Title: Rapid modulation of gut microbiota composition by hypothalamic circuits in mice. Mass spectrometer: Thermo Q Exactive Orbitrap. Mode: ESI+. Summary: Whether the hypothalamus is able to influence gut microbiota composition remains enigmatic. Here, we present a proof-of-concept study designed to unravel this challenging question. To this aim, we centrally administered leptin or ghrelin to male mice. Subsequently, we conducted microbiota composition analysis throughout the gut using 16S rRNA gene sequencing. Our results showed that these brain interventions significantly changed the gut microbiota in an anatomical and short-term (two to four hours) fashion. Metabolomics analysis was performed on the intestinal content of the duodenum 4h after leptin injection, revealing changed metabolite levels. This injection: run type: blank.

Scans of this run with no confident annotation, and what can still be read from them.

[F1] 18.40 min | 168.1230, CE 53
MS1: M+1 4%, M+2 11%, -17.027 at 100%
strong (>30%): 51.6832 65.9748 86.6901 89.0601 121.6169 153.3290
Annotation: The ion is C6H18NO4+. A better scan would help confirm this. Some main peaks are unassigned, so the spectrum may be mixed.

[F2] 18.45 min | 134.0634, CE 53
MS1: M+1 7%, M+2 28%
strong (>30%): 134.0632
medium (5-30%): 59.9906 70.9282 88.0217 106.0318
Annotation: C5H12NOS+; most likely C5H11NOS as [M+H]+. No structure assigned. Confidence 0.74.
Peak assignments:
- m/z 134.0632 C5H12NOS+ (precursor)
- m/z 106.0318 C3H8NOS+ loss of C2H4
- m/z 88.0217 C3H6NS+ loss of C2H6O
- m/z 59.9906 CH2NS+ loss of C4H10O

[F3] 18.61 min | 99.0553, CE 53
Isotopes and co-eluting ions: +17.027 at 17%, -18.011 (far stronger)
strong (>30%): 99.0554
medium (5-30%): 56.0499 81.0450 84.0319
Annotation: C4H7N2O+; most likely C4H6N2O as [M+H]+. No structure assigned. Confidence 0.89.
Candidates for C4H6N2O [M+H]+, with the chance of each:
- 25% 1H-imidazol-5-ylmethanol, OCc1cnc[nH]1
- 75% not listed
Peak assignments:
- m/z 99.0554 C4H7N2O+ (precursor)
- m/z 81.0450 C4H5N2+ loss of H2O
- m/z 56.0499 C3H6N+ loss of HNCO

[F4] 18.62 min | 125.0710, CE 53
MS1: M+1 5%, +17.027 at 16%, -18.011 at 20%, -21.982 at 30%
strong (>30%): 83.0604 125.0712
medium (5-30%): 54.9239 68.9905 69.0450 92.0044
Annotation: C6H9N2O+; most likely C6H8N2O as [M+H]+. No structure assigned.

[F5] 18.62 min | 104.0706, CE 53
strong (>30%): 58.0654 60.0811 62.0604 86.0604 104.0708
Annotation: C4H10NO2+; most likely C4H9NO2 as [M+H]+. No structure assigned. A better scan would help confirm this. Confidence 0.83. The spectrum may be mixed.
Peak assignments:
- m/z 104.0708 C4H10NO2+ (precursor)
- m/z 86.0604 C4H8NO+ loss of H2O
- m/z 62.0604 C2H8NO+ loss of C2H2O
- m/z 60.0811 C3H10N+ loss of CO2
- m/z 58.0654 C3H8N+ loss of CH2O2

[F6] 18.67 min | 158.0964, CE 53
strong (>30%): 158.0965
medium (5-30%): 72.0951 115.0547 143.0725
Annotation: C11H12N+; most likely C11H11N as [M+H]+. No structure assigned. Confidence 0.78. The spectrum may be mixed.
Candidates, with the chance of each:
- 26% 2,6-Dimethylquinoline, Cc1ccc2nc(C)ccc2c1 as [M+H]+
- 5% 2,7-dimethylquinoline, Cc1ccc2ccc(C)nc2c1 as [M+H]+
- 4% Cc1ccc2ccccc2[n+]1C as [M]+
- 65% not listed
Peak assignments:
- m/z 158.0965 C11H12N+ (precursor)
- m/z 143.0725 C10H9N+•
- m/z 115.0547 C9H7+ loss of C2H5N

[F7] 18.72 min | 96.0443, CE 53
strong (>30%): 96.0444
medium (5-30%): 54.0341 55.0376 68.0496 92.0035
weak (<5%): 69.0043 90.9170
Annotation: The ion is C5H6NO+. The spectrum may be mixed.

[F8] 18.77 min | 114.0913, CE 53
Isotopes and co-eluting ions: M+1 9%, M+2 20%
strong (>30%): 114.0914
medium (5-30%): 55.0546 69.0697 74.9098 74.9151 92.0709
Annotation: The ion is C6H12NO+.

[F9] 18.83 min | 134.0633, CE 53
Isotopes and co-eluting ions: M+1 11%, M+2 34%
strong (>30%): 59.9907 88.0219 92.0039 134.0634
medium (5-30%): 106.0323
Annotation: C5H12NOS+; most likely C5H11NOS as [M+H]+. No structure assigned. Confidence 0.95.
Peak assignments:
- m/z 134.0634 C5H12NOS+ (precursor)
- m/z 106.0323 C3H8NOS+ loss of C2H4
- m/z 88.0219 C3H6NS+ loss of C2H6O
- m/z 59.9907 CH2NS+ loss of C4H10O

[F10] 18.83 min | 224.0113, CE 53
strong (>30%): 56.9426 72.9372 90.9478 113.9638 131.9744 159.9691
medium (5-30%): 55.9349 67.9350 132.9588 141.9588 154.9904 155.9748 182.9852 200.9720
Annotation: Likely inorganic or metal-containing ion. Confidence 0.80. The spectrum may be mixed.

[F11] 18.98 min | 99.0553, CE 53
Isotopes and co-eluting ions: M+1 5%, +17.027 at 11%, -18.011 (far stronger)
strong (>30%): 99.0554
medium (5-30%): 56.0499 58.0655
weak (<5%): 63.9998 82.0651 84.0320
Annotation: The ion is C4H7N2O+.

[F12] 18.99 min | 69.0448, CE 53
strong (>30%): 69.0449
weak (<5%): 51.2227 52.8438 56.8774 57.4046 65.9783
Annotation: The ion is C3H5N2+. Possibly formed in the source.

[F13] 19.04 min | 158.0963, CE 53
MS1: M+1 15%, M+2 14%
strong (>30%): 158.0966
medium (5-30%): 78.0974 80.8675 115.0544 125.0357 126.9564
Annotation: Ion formula probably C11H12N+.

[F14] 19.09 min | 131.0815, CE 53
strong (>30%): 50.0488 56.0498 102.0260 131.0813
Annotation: C5H11N2O2+; most likely C5H10N2O2 as [M+H]+. No structure assigned. Confidence 0.73. The spectrum may be mixed.
Peak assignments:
- m/z 131.0813 C5H11N2O2+ (precursor)
- m/z 56.0498 C3H6N+ loss of C2H5NO2

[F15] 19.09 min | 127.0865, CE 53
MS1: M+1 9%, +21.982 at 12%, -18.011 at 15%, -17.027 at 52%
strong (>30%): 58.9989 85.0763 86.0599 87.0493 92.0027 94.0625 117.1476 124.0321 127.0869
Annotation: Ion formula probably C6H11N2O+. Some main peaks are unassigned, so the spectrum may be mixed.
